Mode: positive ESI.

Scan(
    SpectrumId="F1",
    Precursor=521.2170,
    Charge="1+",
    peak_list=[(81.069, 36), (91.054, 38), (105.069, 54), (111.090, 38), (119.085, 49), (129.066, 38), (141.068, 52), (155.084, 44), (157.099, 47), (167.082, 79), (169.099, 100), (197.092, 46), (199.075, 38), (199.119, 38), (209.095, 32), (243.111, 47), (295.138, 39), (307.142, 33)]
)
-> By mass alone: 119.085 C9H11+, 91.054 C7H7+, 81.069 C6H9+. Often a marker: 91.054 (benzyl or tropylium); isomers are possible. Observed at 12.7 min.

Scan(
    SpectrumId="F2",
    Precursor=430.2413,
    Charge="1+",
    peak_list=[(81.070, 6, "C6H9+"), (85.032, 5), (95.086, 8, "C7H11+"), (105.073, 4), (107.086, 5), (109.100, 9, "C8H13+"), (125.060, 5, "C7H9O2+"), (139.074, 4, "C8H11O2+"), (153.089, 12, "C9H13O2+"), (165.087, 10), (177.090, 4, "C11H13O2+"), (203.145, 8), (215.142, 9, "C15H19O+"), (221.153, 100, "C14H21O2+"), (222.154, 17), (233.152, 31, "C15H21O2+"), (233.212, 4), (234.157, 6)]
)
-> Likely formula C21H32O8 ([M+NH4]+, ion C21H36NO8+). Confidence 0.89. Observed at 12.7 min.

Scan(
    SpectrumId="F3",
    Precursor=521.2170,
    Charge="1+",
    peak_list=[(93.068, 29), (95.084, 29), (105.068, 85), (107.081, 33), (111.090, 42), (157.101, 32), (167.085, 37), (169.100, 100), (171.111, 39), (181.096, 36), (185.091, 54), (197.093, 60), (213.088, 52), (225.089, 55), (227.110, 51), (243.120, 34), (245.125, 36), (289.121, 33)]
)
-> By mass alone: 157.101 C12H13+. Observed at 12.8 min.

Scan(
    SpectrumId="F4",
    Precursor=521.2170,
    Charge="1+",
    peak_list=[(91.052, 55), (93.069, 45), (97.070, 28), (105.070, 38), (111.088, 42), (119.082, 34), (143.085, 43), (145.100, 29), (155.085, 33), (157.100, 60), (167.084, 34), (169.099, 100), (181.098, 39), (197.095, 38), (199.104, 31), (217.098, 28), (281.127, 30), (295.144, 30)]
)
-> By mass alone: 157.100 C12H13+, 155.085 C12H11+, 143.085 C11H11+, 105.070 C8H9+. Observed at 12.8 min.

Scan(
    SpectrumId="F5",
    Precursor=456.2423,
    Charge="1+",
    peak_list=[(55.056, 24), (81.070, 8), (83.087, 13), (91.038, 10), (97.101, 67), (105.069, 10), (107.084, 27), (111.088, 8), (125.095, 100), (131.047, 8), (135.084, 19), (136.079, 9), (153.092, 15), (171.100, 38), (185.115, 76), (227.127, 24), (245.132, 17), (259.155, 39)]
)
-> By mass alone: 105.069 C8H9+, 97.101 C7H13+, 91.038 C3H7O3+, 81.070 C6H9+. Observed at 12.8 min.

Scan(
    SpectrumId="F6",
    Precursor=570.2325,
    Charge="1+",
    peak_list=[(93.067, 19), (105.070, 17, "C8H9+"), (275.158, 22), (319.145, 24), (321.146, 17, "C21H21O3+"), (323.131, 18, "C13H23O9+"), (361.158, 21, "C27H21O+"), (365.147, 17, "C18H23NO7+•"), (381.183, 36, "C27H25O2+"), (391.157, 18, "C17H27O10+"), (407.162, 19, "C28H23O3+"), (409.182, 22, "C21H29O8+"), (427.184, 74, "C20H29NO9+•"), (443.185, 37, "C28H27O5+"), (445.196, 65, "C28H29O5+"), (453.159, 19, "C21H27NO10+•"), (489.186, 100, "C29H29O7+"), (490.183, 32, "C28H28NO7+")]
)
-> Tentative composition C30H36NO10+. A better scan would help confirm this. Confidence 0.76. Observed at 12.8 min.

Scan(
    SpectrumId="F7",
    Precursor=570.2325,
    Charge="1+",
    peak_list=[(93.071, 71, "C7H9+"), (243.118, 53), (283.143, 59), (293.121, 62, "C12H21O8+"), (307.143, 82), (309.142, 61), (312.115, 54, "C22H16O2+•"), (317.127, 65), (319.124, 56, "C13H21NO8+•"), (320.148, 58, "C17H22NO5+"), (323.133, 53, "C13H23O9+"), (333.131, 67, "C18H21O6+"), (335.147, 53, "C18H23O6+"), (349.141, 54, "C22H21O4+"), (357.180, 66), (361.148, 54, "C16H25O9+"), (427.185, 100, "C28H27O4+"), (443.173, 62, "C27H25NO5+•")]
)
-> Tentative composition C30H36NO10+. A better scan would help confirm this. Confidence 0.77. Observed at 12.9 min.

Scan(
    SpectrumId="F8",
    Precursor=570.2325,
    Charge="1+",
    peak_list=[(319.145, 8), (381.176, 9), (389.148, 8), (407.159, 13, "C20H25NO8+•"), (409.174, 8), (425.177, 10, "C21H29O9+"), (427.188, 16, "C28H27O4+"), (435.160, 8), (437.168, 9), (443.188, 13, "C21H31O10+"), (445.199, 46, "C28H29O5+"), (446.202, 15), (453.169, 17, "C29H25O5+"), (471.178, 11, "C29H27O6+"), (481.160, 14, "C30H25O6+"), (489.187, 100, "C29H29O7+"), (490.193, 33, "C29H30O7+•"), (553.214, 21)]
)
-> Tentative composition C30H36NO10+. A better scan would help confirm this. Confidence 0.77. Observed at 12.9 min.

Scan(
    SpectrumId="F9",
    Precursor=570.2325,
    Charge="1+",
    peak_list=[(93.068, 24), (275.157, 20), (323.139, 18), (335.154, 18), (361.146, 19, "C16H25O9+"), (379.163, 27, "C19H25NO7+•"), (381.179, 39, "C19H27NO7+•"), (391.160, 20), (407.161, 26, "C28H23O3+"), (409.182, 28, "C21H29O8+"), (427.189, 67, "C28H27O4+"), (428.188, 21, "C20H30NO9+"), (435.148, 26, "C21H25NO9+•"), (443.177, 41, "C20H29NO10+•"), (445.197, 79, "C28H29O5+"), (446.205, 23, "C28H30O5+•"), (489.189, 100, "C29H29O7+"), (490.194, 24)]
)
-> Tentative composition C30H36NO10+. A better scan would help confirm this. Confidence 0.78. Observed at 12.9 min.

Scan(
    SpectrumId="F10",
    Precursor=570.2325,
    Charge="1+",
    peak_list=[(93.069, 68, "C7H9+"), (281.129, 79), (295.145, 61, "C23H19+"), (308.143, 56, "C23H18N+"), (317.125, 60, "C17H19NO5+•"), (319.145, 76), (320.148, 61, "C17H22NO5+"), (323.133, 64, "C13H23O9+"), (335.142, 72), (337.127, 92, "C17H21O7+"), (351.150, 63), (357.181, 78, "C25H25O2+"), (361.144, 55, "C23H21O4+"), (363.152, 55, "C15H25NO9+•"), (381.167, 64, "C23H25O5+"), (427.185, 100, "C28H27O4+"), (443.181, 57, "C28H27O5+"), (445.201, 60)]
)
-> Tentative composition C30H36NO10+. A better scan would help confirm this. Confidence 0.78. Observed at 12.9 min.

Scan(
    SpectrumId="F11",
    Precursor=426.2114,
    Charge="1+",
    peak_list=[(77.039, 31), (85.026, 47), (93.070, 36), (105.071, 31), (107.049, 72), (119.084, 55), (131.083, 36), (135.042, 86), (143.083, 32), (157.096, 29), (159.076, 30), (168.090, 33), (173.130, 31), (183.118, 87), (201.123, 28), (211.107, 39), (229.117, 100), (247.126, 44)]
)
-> Ion formula C21H32NO8+; adduct and structure open. A better scan would help confirm this. Some main peaks are unassigned, so the spectrum may be mixed. Observed at 12.9 min.

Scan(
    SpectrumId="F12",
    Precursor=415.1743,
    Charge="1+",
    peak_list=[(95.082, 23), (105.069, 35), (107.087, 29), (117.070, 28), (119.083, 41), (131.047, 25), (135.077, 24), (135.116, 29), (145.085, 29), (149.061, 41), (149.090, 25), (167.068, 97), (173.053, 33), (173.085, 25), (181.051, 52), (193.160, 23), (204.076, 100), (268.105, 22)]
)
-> By mass alone: 117.070 C9H9+, 105.069 C8H9+. Observed at 12.9 min.

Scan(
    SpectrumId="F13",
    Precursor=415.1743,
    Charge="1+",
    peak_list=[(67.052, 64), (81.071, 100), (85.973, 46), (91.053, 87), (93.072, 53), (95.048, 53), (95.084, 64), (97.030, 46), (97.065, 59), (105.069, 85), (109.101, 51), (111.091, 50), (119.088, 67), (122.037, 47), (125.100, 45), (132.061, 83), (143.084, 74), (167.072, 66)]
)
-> Tentative composition C23H27O7+. Some main peaks are unassigned, so the spectrum may be mixed. Observed at 12.9 min.

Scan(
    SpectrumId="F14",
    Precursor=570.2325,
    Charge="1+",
    peak_list=[(111.088, 11), (379.155, 10), (381.178, 11, "C19H27NO7+•"), (391.165, 12, "C28H23O2+"), (427.190, 16, "C28H27O4+"), (435.158, 13, "C29H23O4+"), (437.178, 16, "C22H29O9+"), (443.185, 16, "C28H27O5+"), (445.200, 49, "C28H29O5+"), (446.206, 15), (453.169, 13, "C29H25O5+"), (481.161, 17, "C30H25O6+"), (481.205, 12, "C24H33O10+"), (489.187, 100, "C29H29O7+"), (490.192, 31), (501.185, 13), (537.211, 11), (553.207, 31, "C30H33O10+")]
)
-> Tentative composition C30H36NO10+. Confidence 0.80. Observed at 13.0 min.

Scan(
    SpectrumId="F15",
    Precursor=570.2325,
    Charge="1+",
    peak_list=[(97.072, 27), (241.089, 37, "C8H17O8+"), (245.127, 31), (275.156, 30), (293.127, 27, "C15H19NO5+•"), (349.145, 38, "C15H25O9+"), (363.131, 29, "C18H21NO7+•"), (381.181, 51, "C27H25O2+"), (382.183, 34, "C19H28NO7+"), (391.161, 26, "C20H25NO7+•"), (397.157, 25), (399.183, 34, "C26H25NO3+•"), (427.185, 68, "C20H29NO9+•"), (443.177, 30, "C20H29NO10+•"), (445.199, 89, "C28H29O5+"), (446.202, 39), (489.192, 100, "C29H29O7+"), (490.196, 56, "C29H30O7+•")]
)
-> Tentative composition C30H36NO10+. A better scan would help confirm this. Confidence 0.78. Observed at 13.0 min.

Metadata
Species: Sarcandra hainanensis
Acquired on: 6520B Q-TOF LC/MS
Material: plant extract
Dataset: UPLC-MS/MS data of Sarcandra hainanensis extract
